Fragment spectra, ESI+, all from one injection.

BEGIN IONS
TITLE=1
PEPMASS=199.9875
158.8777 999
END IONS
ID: Reads as inorganic or metal-containing ion. This scan alone may not settle the call. RT 2894 s. Energy setting: 35.

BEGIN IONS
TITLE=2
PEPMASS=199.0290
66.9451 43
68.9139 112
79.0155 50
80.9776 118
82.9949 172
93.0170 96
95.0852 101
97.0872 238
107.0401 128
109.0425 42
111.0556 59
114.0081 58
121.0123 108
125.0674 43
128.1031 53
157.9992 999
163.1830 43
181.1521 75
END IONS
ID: By mass alone: 111.0556 C5H7N2O+. The spectrum may be mixed. RT 2964 s. Energy setting: 35.

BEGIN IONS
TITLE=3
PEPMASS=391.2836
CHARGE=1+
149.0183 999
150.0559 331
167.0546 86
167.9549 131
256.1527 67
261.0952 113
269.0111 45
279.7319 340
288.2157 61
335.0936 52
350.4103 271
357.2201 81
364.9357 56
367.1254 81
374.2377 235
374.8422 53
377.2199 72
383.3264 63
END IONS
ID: Tentative composition C24H39O4+. Some main peaks are unassigned, so the spectrum may be mixed. RT 2943 s. Energy setting: 35.

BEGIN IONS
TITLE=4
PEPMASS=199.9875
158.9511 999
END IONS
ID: Reads as inorganic or metal-containing ion. This scan alone may not settle the call. The spectrum may be mixed. RT 2896 s. Energy setting: 35.

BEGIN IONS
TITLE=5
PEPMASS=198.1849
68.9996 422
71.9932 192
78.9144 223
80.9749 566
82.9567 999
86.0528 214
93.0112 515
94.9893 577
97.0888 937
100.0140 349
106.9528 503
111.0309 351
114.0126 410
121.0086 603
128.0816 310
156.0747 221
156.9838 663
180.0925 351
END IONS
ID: Tentative composition C12H24NO+. Some main peaks are unassigned, so the spectrum may be mixed. RT 2942 s. Energy setting: 35.

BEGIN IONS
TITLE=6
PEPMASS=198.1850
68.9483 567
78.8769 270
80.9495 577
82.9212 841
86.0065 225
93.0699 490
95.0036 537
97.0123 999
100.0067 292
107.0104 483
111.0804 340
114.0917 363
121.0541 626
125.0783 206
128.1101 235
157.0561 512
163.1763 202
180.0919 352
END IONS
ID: Tentative composition C12H24NO+. Some main peaks are unassigned, so the spectrum may be mixed. RT 2914 s. Energy setting: 35.

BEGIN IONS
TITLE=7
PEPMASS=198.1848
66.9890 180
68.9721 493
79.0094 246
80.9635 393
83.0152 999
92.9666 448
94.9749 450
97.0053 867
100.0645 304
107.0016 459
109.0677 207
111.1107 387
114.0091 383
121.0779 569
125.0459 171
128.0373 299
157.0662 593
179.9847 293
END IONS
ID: Tentative composition C12H24NO+. Some main peaks are unassigned, so the spectrum may be mixed. RT 2916 s. Energy setting: 35.

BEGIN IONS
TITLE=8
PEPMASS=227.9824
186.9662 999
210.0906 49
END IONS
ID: Reads as inorganic or metal-containing ion. This scan alone may not settle the call. RT 2922 s. Energy setting: 35.

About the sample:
MS platform: LTQ-FT (Thermo Fisher Scientific)
Sample: a blank or control run
Data set: LC-MS analysis of parsley
Repository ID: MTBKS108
